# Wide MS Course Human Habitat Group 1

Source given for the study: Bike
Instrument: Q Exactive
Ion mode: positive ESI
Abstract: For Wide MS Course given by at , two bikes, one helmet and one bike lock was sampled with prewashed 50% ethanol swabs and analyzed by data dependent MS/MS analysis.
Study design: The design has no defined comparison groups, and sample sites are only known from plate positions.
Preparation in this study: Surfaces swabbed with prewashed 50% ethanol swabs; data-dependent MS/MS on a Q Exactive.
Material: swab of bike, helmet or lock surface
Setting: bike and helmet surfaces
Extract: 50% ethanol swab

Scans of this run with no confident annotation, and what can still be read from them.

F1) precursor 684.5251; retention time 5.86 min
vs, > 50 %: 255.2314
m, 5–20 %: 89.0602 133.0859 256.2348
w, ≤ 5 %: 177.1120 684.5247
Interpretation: Ion formula probably C35H74NO11+. This ion alone may not settle the call.

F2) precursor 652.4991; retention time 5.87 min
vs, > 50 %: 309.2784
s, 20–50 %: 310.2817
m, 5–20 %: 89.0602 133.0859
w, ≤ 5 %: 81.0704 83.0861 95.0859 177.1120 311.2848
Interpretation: [M+NH4]+ of C34H66O10; a weak lead is CCCCCCCCC=CCCCCCCCC(=O)OCCOCCOCCOCCOCCOCCOCCOCCO or something close to it. Likely class: Fatty Acyls.
Candidates for C34H66O10 [M+NH4]+, with the chance of each: 59% CCCCCCCCC=CCCCCCCCC(=O)OCCOCCOCCOCCOCCOCCOCCOCCO; 41% something else

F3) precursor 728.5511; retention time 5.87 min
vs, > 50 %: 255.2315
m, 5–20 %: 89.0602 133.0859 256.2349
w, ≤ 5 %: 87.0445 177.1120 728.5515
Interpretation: Fragments with one fitting formula: 133.0859 C6H13O3+, 89.0602 C4H9O2+. Tentative formulas, best first: C37H78NO12+ (83% of fragment height). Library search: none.

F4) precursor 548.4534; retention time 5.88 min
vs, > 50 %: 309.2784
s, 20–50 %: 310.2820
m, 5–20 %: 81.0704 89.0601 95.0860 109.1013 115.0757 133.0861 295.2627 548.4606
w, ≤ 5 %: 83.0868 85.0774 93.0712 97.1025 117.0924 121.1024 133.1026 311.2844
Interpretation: Likely formula C30H58O7 ([M+NH4]+, ion C30H62NO7+). Much of the strong signal is not assigned to this ion.

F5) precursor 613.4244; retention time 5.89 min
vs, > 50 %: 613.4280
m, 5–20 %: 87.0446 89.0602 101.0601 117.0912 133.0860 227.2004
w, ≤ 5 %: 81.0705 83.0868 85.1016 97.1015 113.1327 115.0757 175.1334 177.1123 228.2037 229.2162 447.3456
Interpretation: Fragments with one fitting formula: 133.0860 C6H13O3+, 117.0912 C6H13O2+, 101.0601 C5H9O2+, 89.0602 C4H9O2+, 87.0446 C4H7O2+. No confident formula. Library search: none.

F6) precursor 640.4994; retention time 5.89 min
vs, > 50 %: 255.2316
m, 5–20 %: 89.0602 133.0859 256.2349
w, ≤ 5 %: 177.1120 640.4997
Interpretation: Ion formula probably C33H70NO10+. This ion alone may not settle the call.

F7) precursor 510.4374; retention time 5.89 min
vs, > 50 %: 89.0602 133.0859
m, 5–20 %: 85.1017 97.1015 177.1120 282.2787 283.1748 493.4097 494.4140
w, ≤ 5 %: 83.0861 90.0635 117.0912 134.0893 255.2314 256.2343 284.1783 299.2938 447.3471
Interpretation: Neutral losses: NH3 to 493.4097. [M+NH4]+ of C27H56O7; a weak lead is CCCCCCCCCCCCCCCOCCOCCOCCOCCOCCOCCO or something close to it. Likely class: Organooxygen compounds.
Candidates for C27H56O7 [M+NH4]+, with the chance of each: 50% CCCCCCCCCCCCCCCOCCOCCOCCOCCOCCOCCO; 50% something else

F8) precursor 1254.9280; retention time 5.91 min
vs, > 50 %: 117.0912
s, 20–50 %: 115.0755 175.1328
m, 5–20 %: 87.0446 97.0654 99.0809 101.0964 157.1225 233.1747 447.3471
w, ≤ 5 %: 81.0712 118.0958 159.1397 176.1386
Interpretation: Likely CC(O)COC(C)COC(C)COC(C)COC(C)COC(C)COC(C)COC(C)COC(C)COC(C)COC(C)COC(C)COC(C)COC(C)COC(C)COC(C)COC(C)COC(C)COC(C)COC(C)COC(C)CO (C63H128O22, [M+NH4]+).
Candidates for C63H128O22 [M+NH4]+, with the chance of each: 77% CC(O)COC(C)COC(C)COC(C)COC(C)COC(C)COC(C)COC(C)COC(C)COC(C)COC(C)COC(C)COC(C)COC(C)COC(C)COC(C)COC(C)COC(C)COC(C)COC(C)COC(C)CO; 23% something else

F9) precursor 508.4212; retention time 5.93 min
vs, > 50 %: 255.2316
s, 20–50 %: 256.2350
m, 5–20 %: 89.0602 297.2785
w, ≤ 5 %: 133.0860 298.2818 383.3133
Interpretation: Fragments with one fitting formula: 89.0602 C4H9O2+. Tentative formulas, best first: C27H58NO7+ (57% of fragment height). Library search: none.

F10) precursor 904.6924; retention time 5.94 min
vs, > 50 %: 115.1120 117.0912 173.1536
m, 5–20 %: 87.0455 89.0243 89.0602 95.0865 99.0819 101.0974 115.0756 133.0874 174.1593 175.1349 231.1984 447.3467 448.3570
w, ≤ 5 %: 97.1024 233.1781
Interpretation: Ion formula probably C46H98NO15+.
Candidates for C46H94O15 [M+NH4]+, with the chance of each: 43% CCCCOCC(C)OCC(C)OCC(C)OCC(C)OCC(C)OCC(C)OCC(C)OCC(C)OCC(C)OCC(C)OCC(C)OCC(C)OCC(C)OCC(C)O; 9% CCCCOC(C)COC(C)COC(C)COC(C)COC(C)COC(C)COC(C)COC(C)COC(C)COC(C)COC(C)COC(C)COC(C)COC(C)CO; 48% something else

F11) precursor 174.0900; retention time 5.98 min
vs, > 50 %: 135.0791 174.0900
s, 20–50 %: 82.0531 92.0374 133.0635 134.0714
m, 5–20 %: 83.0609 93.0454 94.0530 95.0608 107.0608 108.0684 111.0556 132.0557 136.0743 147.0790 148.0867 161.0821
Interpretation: Fragments with one fitting formula: 161.0821 C8H9N4+, 134.0714 C7H8N3+, 132.0557 C7H6N3+, 107.0608 C6H7N2+, 95.0608 C5H7N2+. No confident formula. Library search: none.

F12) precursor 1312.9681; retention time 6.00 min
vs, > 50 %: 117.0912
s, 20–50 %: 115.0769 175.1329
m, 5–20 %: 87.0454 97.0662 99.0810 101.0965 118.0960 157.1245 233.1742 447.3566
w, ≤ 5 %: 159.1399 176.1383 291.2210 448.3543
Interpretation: Peaks explained: 233.1742 C12H25O4+, 175.1329 C9H19O3+, 117.0912 C6H13O2+, 101.0965 C6H13O+, 99.0810 C6H11O+. [M+NH4]+ of C66H134O23; best candidate, uncertain: CC(O)COC(C)COC(C)COC(C)COC(C)COC(C)COC(C)COC(C)COC(C)COC(C)COC(C)COC(C)COC(C)COC(C)COC(C)COC(C)COC(C)COC(C)COC(C)COC(C)COC(C)COC(C)CO.
Candidates for C66H134O23 [M+NH4]+, with the chance of each: 64% CC(O)COC(C)COC(C)COC(C)COC(C)COC(C)COC(C)COC(C)COC(C)COC(C)COC(C)COC(C)COC(C)COC(C)COC(C)COC(C)COC(C)COC(C)COC(C)COC(C)COC(C)COC(C)CO; 36% something else

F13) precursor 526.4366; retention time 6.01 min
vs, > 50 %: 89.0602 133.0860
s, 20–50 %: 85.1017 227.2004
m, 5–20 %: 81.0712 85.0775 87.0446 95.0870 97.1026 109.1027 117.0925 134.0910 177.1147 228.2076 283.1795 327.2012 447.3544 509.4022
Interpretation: Fragments with one fitting formula: 133.0860 C6H13O3+, 89.0602 C4H9O2+, 87.0446 C4H7O2+, 85.1017 C6H13+. No confident formula. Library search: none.

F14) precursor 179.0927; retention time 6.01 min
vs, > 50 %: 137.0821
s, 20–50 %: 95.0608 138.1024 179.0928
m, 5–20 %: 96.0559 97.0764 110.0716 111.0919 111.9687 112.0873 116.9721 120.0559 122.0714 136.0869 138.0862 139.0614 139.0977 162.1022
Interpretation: Neutral losses: C2H2O to 137.0821, HNCO to 136.0869. Likely formula C8H10N4O ([M+H]+, ion C8H11N4O+).

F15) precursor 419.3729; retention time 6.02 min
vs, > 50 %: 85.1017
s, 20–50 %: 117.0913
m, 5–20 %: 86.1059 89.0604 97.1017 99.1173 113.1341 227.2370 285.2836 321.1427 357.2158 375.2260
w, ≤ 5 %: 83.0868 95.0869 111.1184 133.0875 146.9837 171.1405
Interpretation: Ion formula probably C24H51O5+. This ion alone may not settle the call.

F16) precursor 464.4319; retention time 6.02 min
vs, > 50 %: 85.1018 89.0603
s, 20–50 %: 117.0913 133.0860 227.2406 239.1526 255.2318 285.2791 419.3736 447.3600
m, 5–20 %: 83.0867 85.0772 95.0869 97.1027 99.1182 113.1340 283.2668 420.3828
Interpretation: Neutral losses: C2H7N to 419.3736. Fragments with one fitting formula: 133.0860 C6H13O3+, 117.0913 C6H13O2+, 89.0603 C4H9O2+, 85.1018 C6H13+. No confident formula. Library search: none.

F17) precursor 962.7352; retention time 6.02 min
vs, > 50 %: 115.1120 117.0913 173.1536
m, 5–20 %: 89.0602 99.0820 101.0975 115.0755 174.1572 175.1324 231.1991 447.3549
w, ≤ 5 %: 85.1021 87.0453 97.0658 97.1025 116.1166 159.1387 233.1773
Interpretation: Fragments: 175.1324 C9H19O3+, 173.1536 C10H21O2+, 117.0913 C6H13O2+, 115.1120 C7H15O+, 115.0755 C6H11O2+, 89.0602 C4H9O2+. Ion formula probably C49H104NO16+.
Candidates for C49H100O16 [M+NH4]+, with the chance of each: 13% CCCCOCC(C)OCC(C)OCC(C)OCC(C)OCC(C)OCC(C)OCC(C)OCC(C)OCC(C)OCC(C)OCC(C)OCC(C)OCC(C)OCC(C)OCC(C)O (in silico); 87% something else

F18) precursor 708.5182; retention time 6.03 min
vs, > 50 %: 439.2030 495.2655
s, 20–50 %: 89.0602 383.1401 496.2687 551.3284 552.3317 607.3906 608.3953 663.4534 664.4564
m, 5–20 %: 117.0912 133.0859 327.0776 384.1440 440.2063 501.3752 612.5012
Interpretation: Fragments with one fitting formula: 133.0859 C6H13O3+, 117.0912 C6H13O2+, 89.0602 C4H9O2+. No confident formula. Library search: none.

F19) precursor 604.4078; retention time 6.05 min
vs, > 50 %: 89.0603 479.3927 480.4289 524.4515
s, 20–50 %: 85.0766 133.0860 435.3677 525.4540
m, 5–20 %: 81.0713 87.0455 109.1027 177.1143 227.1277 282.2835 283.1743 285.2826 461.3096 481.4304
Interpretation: Neutral losses: SO3 to 524.4515. Ion formula probably C28H62NO10S+. The call may need more than this one scan.

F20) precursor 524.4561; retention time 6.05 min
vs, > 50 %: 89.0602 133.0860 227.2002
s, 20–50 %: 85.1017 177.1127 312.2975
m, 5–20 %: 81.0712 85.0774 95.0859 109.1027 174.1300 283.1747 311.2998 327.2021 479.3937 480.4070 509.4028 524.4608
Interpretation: Fragments with one fitting formula: 133.0860 C6H13O3+, 95.0859 C7H11+, 89.0602 C4H9O2+, 85.1017 C6H13+. No confident formula. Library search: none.

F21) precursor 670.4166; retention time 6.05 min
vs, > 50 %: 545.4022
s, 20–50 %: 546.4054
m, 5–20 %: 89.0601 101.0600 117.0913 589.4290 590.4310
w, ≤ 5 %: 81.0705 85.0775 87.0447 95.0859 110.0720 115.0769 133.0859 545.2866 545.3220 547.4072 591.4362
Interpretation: Fragments with one fitting formula: 117.0913 C6H13O2+, 101.0600 C5H9O2+, 89.0601 C4H9O2+. No confident formula. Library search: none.

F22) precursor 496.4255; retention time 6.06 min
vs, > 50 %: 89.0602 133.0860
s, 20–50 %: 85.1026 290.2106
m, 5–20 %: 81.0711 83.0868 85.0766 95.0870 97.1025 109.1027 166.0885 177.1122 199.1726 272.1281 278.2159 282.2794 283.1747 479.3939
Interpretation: Fragments with one fitting formula: 133.0860 C6H13O3+, 89.0602 C4H9O2+, 85.0766 C4H9N2+. No confident formula. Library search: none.

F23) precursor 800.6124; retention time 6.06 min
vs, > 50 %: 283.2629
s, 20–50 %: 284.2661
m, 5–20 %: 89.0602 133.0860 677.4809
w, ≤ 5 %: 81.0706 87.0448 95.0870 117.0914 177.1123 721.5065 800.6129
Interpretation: Fragments with one fitting formula: 133.0860 C6H13O3+, 89.0602 C4H9O2+. No confident formula. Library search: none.

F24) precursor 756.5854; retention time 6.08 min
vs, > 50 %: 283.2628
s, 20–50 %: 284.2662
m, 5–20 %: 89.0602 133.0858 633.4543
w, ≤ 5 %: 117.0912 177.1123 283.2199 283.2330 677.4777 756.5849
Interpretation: Fragments with one fitting formula: 133.0858 C6H13O3+, 89.0602 C4H9O2+. No confident formula. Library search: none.

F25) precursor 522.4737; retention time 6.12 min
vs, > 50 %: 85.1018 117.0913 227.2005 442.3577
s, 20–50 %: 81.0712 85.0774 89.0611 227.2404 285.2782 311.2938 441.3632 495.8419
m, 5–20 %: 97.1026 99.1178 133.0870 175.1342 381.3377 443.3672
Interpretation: Fragments with one fitting formula: 117.0913 C6H13O2+, 85.1018 C6H13+. No confident formula. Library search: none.
